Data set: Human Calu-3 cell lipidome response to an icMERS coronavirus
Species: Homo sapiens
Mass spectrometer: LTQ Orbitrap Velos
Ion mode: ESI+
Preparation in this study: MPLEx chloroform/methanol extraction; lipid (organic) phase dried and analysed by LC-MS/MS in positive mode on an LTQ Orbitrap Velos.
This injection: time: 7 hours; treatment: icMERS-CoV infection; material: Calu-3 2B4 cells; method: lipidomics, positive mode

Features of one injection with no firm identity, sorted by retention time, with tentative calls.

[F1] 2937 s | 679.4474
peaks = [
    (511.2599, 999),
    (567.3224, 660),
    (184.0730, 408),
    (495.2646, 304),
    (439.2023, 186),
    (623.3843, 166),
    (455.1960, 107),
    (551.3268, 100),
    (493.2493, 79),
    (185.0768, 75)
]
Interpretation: Neutral losses: C4H8 to 623.3843. Formula candidates: C44H59N2O4+ (score 0.16, explains 93%). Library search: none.

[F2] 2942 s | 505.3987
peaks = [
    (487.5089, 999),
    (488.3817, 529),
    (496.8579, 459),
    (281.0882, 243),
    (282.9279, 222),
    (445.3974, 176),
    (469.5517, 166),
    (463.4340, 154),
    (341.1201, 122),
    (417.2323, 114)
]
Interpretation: Reads as siloxane background ion. A better scan would help confirm this.

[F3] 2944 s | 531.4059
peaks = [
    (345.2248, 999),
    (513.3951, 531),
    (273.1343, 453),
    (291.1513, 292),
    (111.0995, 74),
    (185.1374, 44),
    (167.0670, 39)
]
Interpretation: Best ion formula, uncertain: C30H59O5S+. A better scan would help confirm this. Some main peaks are unassigned, so the spectrum may be mixed.

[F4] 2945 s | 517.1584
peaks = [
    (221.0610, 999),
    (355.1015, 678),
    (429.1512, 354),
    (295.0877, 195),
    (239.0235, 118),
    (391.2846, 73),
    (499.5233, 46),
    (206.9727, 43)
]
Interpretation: Reads as siloxane background ion. A better scan would help confirm this.

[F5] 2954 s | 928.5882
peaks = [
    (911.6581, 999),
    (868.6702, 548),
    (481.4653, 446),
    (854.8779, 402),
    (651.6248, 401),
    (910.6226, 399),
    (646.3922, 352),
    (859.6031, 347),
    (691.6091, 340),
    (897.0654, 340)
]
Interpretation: Best ion formula, uncertain: C49H87NO13P+.

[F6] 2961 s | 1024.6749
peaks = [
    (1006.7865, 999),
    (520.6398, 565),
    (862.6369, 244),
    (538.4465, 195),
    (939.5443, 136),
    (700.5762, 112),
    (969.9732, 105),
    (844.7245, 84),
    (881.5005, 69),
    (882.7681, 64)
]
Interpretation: Best ion formula, uncertain: C52H98NO18+. A better scan would help confirm this. Some main peaks are unassigned, so the spectrum may be mixed.

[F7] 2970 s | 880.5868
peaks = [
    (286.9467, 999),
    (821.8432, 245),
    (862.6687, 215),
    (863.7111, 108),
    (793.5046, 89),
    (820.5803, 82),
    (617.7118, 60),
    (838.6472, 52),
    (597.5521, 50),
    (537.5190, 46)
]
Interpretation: The ion is C45H87NO13P+. This ion alone may not settle the call.

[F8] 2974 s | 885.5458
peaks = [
    (282.9454, 999, "C4H5NaO11P+"),
    (625.5481, 612),
    (603.5346, 399, "C39H71O4+"),
    (643.5927, 78),
    (264.9998, 35)
]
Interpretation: C45H83NaO13P+; most likely C45H83O13P as [M+Na]+. No structure assigned. A better scan would help confirm this.
